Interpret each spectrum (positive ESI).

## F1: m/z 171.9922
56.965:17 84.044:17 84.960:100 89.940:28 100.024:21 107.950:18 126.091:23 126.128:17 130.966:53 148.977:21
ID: No formula scored well. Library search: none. Retention time: 1.5 min.

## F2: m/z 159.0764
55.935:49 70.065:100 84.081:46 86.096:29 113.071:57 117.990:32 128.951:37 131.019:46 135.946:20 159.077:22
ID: Composition C6H11N2O3+; not identified further. Possibly formed in the source. Retention time: 0.6 min.

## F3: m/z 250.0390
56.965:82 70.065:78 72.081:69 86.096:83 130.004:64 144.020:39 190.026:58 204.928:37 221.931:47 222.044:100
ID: Precursor loses CO to 222.044. Low-mass fragments fit 72.081 C4H10N+, 70.065 C4H8N+. No formula scored well. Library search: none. Retention time: 1.6 min.

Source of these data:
Organism or sample type: Mus musculus
MS platform: Q Exactive
Study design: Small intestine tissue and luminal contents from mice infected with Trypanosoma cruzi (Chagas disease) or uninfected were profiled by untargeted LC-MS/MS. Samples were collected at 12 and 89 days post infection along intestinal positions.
Sample: treatment: Trypanosoma cruzi infection; material: small intestine contents; time: 89 days post infection; method: C8 reverse phase, positive mode, Q Exactive ddMS2
Data set: Mice GIMap Small-Intestine Positive
